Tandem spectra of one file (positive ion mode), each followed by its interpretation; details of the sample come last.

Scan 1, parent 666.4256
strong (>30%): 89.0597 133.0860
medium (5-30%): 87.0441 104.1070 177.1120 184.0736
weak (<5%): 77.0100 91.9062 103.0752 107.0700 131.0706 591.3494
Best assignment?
Ion C29H64NO15+, likely [M+NH4]+ of C29H60O15; structure open. Observed at 2.8 min.
Candidates for C29H60O15 [M+NH4]+, with the chance of each: 0.16 COCCOCCOCCOCCOCCOCCOCCOCCOCCOCCOCCOCCOCCOCCO | 0.06 OCCOCCOCCOCCOCCOCCOCCCOCCOCCOCCOCCOCCOCCOCCO (in silico) | 0.78 other
Peak formulas, by exact mass: m/z 87.0441 C4H7O2+ | m/z 89.0597 C4H9O2+ | m/z 107.0700 C4H11O3+ | m/z 131.0706 C6H11O3+

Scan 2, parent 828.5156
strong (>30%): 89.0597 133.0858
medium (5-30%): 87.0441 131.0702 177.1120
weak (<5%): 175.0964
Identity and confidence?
[M+NH4]+ of C36H74O19, probably OCCOCCOCCOCCOCCOCCOCCOCCOCCOCCOCCOCCOCCOCCOCCOCCOCCOCCO. Likely class: Organooxygen compounds. Observed at 2.9 min.
Candidates for C36H74O19 [M+NH4]+, with the chance of each: 0.70 OCCOCCOCCOCCOCCOCCOCCOCCOCCOCCOCCOCCOCCOCCOCCOCCOCCOCCO | 0.30 other
Peak formulas, by exact mass: m/z 87.0441 C4H7O2+ | m/z 89.0597 C4H9O2+ (piece *CCOCCO) | m/z 131.0702 C6H11O3+

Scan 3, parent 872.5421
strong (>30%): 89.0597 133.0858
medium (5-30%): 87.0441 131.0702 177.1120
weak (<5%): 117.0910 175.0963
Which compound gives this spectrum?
[M+NH4]+ of C38H78O20, probably OCCOCCOCCOCCOCCOCCOCCOCCOCCOCCOCCOCCOCCOCCOCCOCCOCCOCCOCCO. Observed at 2.9 min.
Candidates for C38H78O20 [M+NH4]+, with the chance of each: 0.73 OCCOCCOCCOCCOCCOCCOCCOCCOCCOCCOCCOCCOCCOCCOCCOCCOCCOCCOCCO | 0.27 other
Peak formulas, by exact mass: m/z 87.0441 C4H7O2+ | m/z 89.0597 C4H9O2+ (piece *CCOCCO) | m/z 117.0910 C6H13O2+ | m/z 131.0702 C6H11O3+ | m/z 175.0963 C8H15O4+

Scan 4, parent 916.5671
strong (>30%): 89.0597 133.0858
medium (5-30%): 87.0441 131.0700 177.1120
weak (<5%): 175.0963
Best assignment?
[M+NH4]+ of C40H82O21, probably OCCOCCOCCOCCOCCOCCOCCOCCOCCOCCOCCOCCOCCOCCOCCOCCOCCOCCOCCOCCO. Observed at 2.9 min.
Candidates for C40H82O21 [M+NH4]+, with the chance of each: 0.77 OCCOCCOCCOCCOCCOCCOCCOCCOCCOCCOCCOCCOCCOCCOCCOCCOCCOCCOCCOCCO | 0.23 other
Peak formulas, by exact mass: m/z 87.0441 C4H7O2+ | m/z 89.0597 C4H9O2+ (piece *CCOCCO) | m/z 131.0700 C6H11O3+ | m/z 175.0963 C8H15O4+

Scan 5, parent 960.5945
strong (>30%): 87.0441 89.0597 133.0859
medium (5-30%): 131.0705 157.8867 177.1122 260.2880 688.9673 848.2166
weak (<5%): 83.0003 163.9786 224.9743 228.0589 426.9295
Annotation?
[M+NH4]+ of C42H86O22, probably OCCOCCOCCOCCOCCOCCOCCOCCOCCOCCOCCOCCOCCOCCOCCOCCOCCOCCOCCOCCOCCO. Observed at 3.0 min.
Candidates for C42H86O22 [M+NH4]+, with the chance of each: 0.76 OCCOCCOCCOCCOCCOCCOCCOCCOCCOCCOCCOCCOCCOCCOCCOCCOCCOCCOCCOCCOCCO | 0.24 other
Peak formulas, by exact mass: m/z 87.0441 C4H7O2+ | m/z 89.0597 C4H9O2+ (piece *CCOCCO) | m/z 131.0705 C6H11O3+

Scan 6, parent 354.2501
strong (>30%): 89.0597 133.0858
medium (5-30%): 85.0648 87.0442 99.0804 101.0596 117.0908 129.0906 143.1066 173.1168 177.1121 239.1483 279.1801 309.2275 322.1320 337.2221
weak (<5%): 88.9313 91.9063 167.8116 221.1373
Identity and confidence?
Fragments with one fitting formula: 143.1066 C8H15O2+, 101.0596 C5H9O2+, 99.0804 C6H11O+, 89.0597 C4H9O2+, 87.0442 C4H7O2+, 85.0648 C5H9O+. Candidate ion formulas, none certain: C16H36NO7+ (score 0.22, explains 89%). Observed at 3.0 min.

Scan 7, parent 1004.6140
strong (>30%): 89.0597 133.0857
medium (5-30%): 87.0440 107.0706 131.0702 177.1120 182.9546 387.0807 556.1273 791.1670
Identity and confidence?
[M+NH4]+ of C44H90O23, probably OCCOCCOCCOCCOCCOCCOCCOCCOCCOCCOCCOCCOCCOCCOCCOCCOCCOCCOCCOCCOCCOCCO. Likely class: Organooxygen compounds. Observed at 3.0 min.
Candidates for C44H90O23 [M+NH4]+, with the chance of each: 0.74 OCCOCCOCCOCCOCCOCCOCCOCCOCCOCCOCCOCCOCCOCCOCCOCCOCCOCCOCCOCCOCCOCCO | 0.26 other
Peak formulas, by exact mass: m/z 87.0440 C4H7O2+ | m/z 89.0597 C4H9O2+ (piece *CCOCCO) | m/z 107.0706 C4H11O3+ (piece *OCCOCCO) | m/z 131.0702 C6H11O3+

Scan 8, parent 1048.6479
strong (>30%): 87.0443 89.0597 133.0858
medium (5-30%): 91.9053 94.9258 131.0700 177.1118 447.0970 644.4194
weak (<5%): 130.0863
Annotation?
Tentatively OCCOCCOCCOCCOCCOCCOCCOCCOCCOCCOCCOCCOCCOCCOCCOCCOCCOCCOCCOCCOCCOCCOCCO (C46H94O24, [M+NH4]+). Observed at 3.0 min.
Candidates for C46H94O24 [M+NH4]+, with the chance of each: 0.66 OCCOCCOCCOCCOCCOCCOCCOCCOCCOCCOCCOCCOCCOCCOCCOCCOCCOCCOCCOCCOCCOCCOCCO | 0.34 other
Peak formulas, by exact mass: m/z 87.0443 C4H7O2+ | m/z 89.0597 C4H9O2+ | m/z 131.0700 C6H11O3+ | m/z 447.0970 C14H23O16+

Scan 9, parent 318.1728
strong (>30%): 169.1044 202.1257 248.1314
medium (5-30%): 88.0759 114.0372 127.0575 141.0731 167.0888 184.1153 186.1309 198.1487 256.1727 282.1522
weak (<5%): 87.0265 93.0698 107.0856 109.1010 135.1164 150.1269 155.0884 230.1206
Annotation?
Ion C15H28NO4S+, likely [M+H]+ of C15H27NO4S; structure open. Observed at 3.2 min.
Peak formulas, by exact mass: m/z 87.0265 C4H7S+ | m/z 88.0759 C4H10NO+ | m/z 114.0372 C5H8NS+ | m/z 127.0575 C7H11S+ (loss of C8H17NO4) | m/z 141.0731 C8H13S+ (loss of C7H15NO4) | m/z 167.0888 C10H15S+ (loss of C5H13NO4) | m/z 169.1044 C10H17S+ (loss of C5H11NO4) | m/z 184.1153 C10H18NS+ (loss of C5H10O4) | m/z 186.1309 C10H20NS+ (loss of C5H8O4) | m/z 198.1487 C11H20NO2+ (loss of C4H8O2S) | m/z 202.1257 C10H20NOS+ (loss of C5H8O3) | m/z 248.1314 C11H22NO3S+ (loss of C4H6O) | m/z 256.1727 C14H26NOS+ (loss of CH2O3) | m/z 282.1522 C15H24NO2S+ (loss of 2 H2O)

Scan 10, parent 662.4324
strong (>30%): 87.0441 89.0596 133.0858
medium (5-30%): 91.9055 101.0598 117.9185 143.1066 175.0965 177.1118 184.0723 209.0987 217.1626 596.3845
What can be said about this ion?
Ion C30H64NO14+, likely [M+NH4]+ of C30H60O14; structure open. Observed at 3.3 min.
Peak formulas, by exact mass: m/z 87.0441 C4H7O2+ | m/z 89.0596 C4H9O2+ | m/z 101.0598 C5H9O2+ | m/z 143.1066 C8H15O2+ | m/z 175.0965 C8H15O4+

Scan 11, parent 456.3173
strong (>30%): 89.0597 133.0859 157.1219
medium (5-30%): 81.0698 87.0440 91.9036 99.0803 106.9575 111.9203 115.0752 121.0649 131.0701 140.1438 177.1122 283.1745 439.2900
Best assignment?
Ion C21H46NO9+, likely [M+NH4]+ of C21H42O9; structure open. Observed at 3.3 min.
Peak formulas, by exact mass: m/z 81.0698 C6H9+ | m/z 87.0440 C4H7O2+ | m/z 89.0597 C4H9O2+ | m/z 99.0803 C6H11O+ | m/z 115.0752 C6H11O2+ | m/z 121.0649 C8H9O+ | m/z 131.0701 C6H11O3+ | m/z 157.1219 C9H17O2+ | m/z 283.1745 C12H27O7+ (loss of C9H19NO2) | m/z 439.2900 C21H43O9+ (loss of NH3)

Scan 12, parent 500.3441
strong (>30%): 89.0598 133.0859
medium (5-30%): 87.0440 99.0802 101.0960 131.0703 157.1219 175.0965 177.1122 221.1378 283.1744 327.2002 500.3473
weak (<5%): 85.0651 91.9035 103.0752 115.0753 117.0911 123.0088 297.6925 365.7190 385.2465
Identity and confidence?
Tentative composition C23H50NO10+. Observed at 3.4 min.
Peak formulas, by exact mass: m/z 87.0440 C4H7O2+ | m/z 89.0598 C4H9O2+ | m/z 99.0802 C6H11O+ | m/z 101.0960 C6H13O+ | m/z 103.0752 C5H11O2+ | m/z 115.0753 C6H11O2+ | m/z 117.0911 C6H13O2+ | m/z 131.0703 C6H11O3+ | m/z 157.1219 C9H17O2+ | m/z 175.0965 C8H15O4+ | m/z 221.1378 C10H21O5+ | m/z 283.1744 C12H27O7+ | m/z 327.2002 C14H31O8+ (loss of C9H19NO2) | m/z 500.3473 C23H50NO10+ precursor

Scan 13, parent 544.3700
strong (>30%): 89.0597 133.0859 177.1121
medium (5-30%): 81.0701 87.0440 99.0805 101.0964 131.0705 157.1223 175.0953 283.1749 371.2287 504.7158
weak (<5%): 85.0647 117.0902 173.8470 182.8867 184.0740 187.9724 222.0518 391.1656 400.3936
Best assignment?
Ion C25H54NO11+, likely [M+NH4]+ of C25H50O11; structure open. Observed at 3.4 min.
Peak formulas, by exact mass: m/z 81.0701 C6H9+ | m/z 85.0647 C5H9O+ | m/z 87.0440 C4H7O2+ | m/z 89.0597 C4H9O2+ | m/z 99.0805 C6H11O+ | m/z 101.0964 C6H13O+ | m/z 117.0902 C6H13O2+ | m/z 131.0705 C6H11O3+ | m/z 157.1223 C9H17O2+ | m/z 283.1749 C12H27O7+ | m/z 371.2287 C16H35O9+ (loss of C9H19NO2)

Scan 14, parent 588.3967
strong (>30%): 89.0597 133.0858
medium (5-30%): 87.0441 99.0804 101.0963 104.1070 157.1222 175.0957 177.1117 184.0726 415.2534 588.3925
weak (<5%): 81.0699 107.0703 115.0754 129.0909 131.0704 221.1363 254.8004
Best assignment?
Ion C27H58NO12+, likely [M+NH4]+ of C27H54O12; structure open. Observed at 3.4 min.
Candidates for C27H54O12 [M+NH4]+, with the chance of each: 0.18 CC(C)OCCOCCOCCOCCOCCOCCOCCOCCOCCOCC(=O)OC(C)(C)C | 0.82 other
Peak formulas, by exact mass: m/z 87.0441 C4H7O2+ | m/z 89.0597 C4H9O2+ | m/z 99.0804 C6H11O+ | m/z 101.0963 C6H13O+ | m/z 107.0703 C4H11O3+ | m/z 115.0754 C6H11O2+ | m/z 157.1222 C9H17O2+ | m/z 175.0957 C8H15O4+ | m/z 415.2534 C18H39O10+ (loss of C9H19NO2) | m/z 588.3925 C27H58NO12+ precursor

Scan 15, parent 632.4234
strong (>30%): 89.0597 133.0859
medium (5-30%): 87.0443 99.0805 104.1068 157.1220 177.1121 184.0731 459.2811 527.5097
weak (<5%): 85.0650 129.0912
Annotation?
Ion C29H62NO13+, likely [M+NH4]+ of C29H58O13; structure open. Observed at 3.4 min.
Candidates for C29H58O13 [M+NH4]+, with the chance of each: 0.23 C=CCOCCOCCOCCOCCOCCOCCOCCOCCOCCOCCOCCOCCOCC | 0.77 other
Peak formulas, by exact mass: m/z 85.0650 C5H9O+ | m/z 87.0443 C4H7O2+ | m/z 89.0597 C4H9O2+ | m/z 99.0805 C6H11O+ | m/z 157.1220 C9H17O2+ | m/z 184.0731 C9H12O4+• | m/z 459.2811 C20H43O11+ (loss of C9H19NO2)

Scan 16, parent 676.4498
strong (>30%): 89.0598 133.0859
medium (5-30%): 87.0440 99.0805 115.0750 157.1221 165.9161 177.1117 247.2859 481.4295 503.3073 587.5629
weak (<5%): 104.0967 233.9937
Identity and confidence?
Fragments with one fitting formula: 99.0805 C6H11O+, 89.0598 C4H9O2+, 87.0440 C4H7O2+. Observed at 3.5 min.

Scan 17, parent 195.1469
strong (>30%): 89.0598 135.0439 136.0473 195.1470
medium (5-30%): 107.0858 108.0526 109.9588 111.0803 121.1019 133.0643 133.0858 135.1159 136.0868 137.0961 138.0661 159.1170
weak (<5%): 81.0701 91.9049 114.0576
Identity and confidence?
The ion is C9H20N2NaO+. Another ion of the same compound would help confirm this. Observed at 3.6 min.

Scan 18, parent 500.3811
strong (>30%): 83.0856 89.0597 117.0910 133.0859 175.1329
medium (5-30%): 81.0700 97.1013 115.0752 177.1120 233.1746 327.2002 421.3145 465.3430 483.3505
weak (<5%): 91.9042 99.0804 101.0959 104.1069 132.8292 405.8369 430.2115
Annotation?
Likely PPG (8), CC(O)COC(C)COC(C)COC(C)COC(C)COC(C)COC(C)COC(C)CO or a close isomer (C24H50O9, [M+NH4]+). Likely class: Organooxygen compounds. Observed at 3.7 min.
Candidates for C24H50O9 [M+NH4]+, with the chance of each: 0.45 PPG (8), CC(O)COC(C)COC(C)COC(C)COC(C)COC(C)COC(C)COC(C)CO | 0.11 CC(O)COC(C)COC(C)COC(C)COCC(C)OCC(C)OCC(C)OCC(C)O | 0.07 OCCCOCCCOCCCOCCCOCCCOCCCOCCCOCCCO | 0.37 other
Peak formulas, by exact mass: m/z 81.0700 C6H9+ | m/z 83.0856 C6H11+ | m/z 89.0597 C4H9O2+ | m/z 97.1013 C7H13+ | m/z 101.0959 C6H13O+ | m/z 115.0752 C6H11O2+ | m/z 117.0910 C6H13O2+ | m/z 175.1329 C9H19O3+ | m/z 233.1746 C12H25O4+ | m/z 327.2002 C14H31O8+ (loss of C10H23NO) | m/z 421.3145 C22H45O7+ (loss of C2H9NO2) | m/z 465.3430 C24H49O8+ (loss of H2O + NH3) | m/z 483.3505 C24H51O9+ (loss of NH3)

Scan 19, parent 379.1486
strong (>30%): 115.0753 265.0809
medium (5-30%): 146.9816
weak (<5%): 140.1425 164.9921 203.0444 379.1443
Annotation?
Ion C14H29NaO8P+, likely [M+Na]+ of C14H29O8P; structure open. Observed at 3.7 min.
Peak formulas, by exact mass: m/z 115.0753 C6H11O2+ | m/z 146.9816 C2H5NaO4P+ | m/z 265.0809 C8H19NaO6P+ (loss of C6H10O2)

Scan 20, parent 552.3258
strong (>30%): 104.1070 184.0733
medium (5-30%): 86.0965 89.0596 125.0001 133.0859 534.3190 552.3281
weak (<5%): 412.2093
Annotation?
A weak lead: LPC 18:2;O2, C26H50NO9P, [M+H]+. Observed at 3.7 min.
Peak formulas, by exact mass: m/z 86.0965 C5H12N+ | m/z 89.0596 C4H9O2+ | m/z 104.1070 C5H14NO+ | m/z 125.0001 C2H6O4P+ | m/z 184.0733 C5H15NO4P+ | m/z 412.2093 C17H35NO8P+ (loss of C9H16O) | m/z 534.3190 C26H49NO8P+ (loss of H2O) | m/z 552.3281 C26H51NO9P+ precursor

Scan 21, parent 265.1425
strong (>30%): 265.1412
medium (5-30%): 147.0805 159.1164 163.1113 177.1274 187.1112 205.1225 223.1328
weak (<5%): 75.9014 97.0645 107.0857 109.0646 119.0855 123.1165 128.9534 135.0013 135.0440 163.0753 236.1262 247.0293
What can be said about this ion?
Neutral losses: C2H2O to 223.1328, C2H4O2 to 205.1225, C6H10O4 to 119.0855. Fragments with one fitting formula: 159.1164 C12H15+, 123.1165 C9H15+, 119.0855 C9H11+, 109.0646 C7H9O+, 107.0857 C8H11+. Candidate ion formulas, none certain: C15H21O4+ (score 0.42, explains 84%). Observed at 3.7 min.

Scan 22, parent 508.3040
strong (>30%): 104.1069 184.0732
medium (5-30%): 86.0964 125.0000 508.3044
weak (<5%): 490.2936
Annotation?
Ion C24H47NO8P+, likely [M+H]+ of C24H46NO8P; structure open. Likely class: Glycerophospholipids. Observed at 3.8 min.
Peak formulas, by exact mass: m/z 86.0964 C5H12N+ | m/z 104.1069 C5H14NO+ | m/z 125.0000 C2H6O4P+ | m/z 184.0732 C5H15NO4P+ | m/z 508.3044 C24H47NO8P+ precursor

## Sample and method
Species: Tunicata
Instrument: Q Exactive
Preparation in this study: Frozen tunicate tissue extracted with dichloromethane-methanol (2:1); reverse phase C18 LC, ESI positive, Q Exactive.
Study design: Didemnid tunicates were collected around Algoa Bay, extracted for untargeted LC-MS/MS. The data were used for feature-based molecular networking and GNPS ion identity networking to explore natural products across tunicate species and sites.
Extract: dichloromethane-methanol (2:1)
Material: tunicate tissue
Strain: Didemnum sp - Orange
Method: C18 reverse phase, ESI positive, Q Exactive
Title: IIN OSU South African Tunicate samples curated
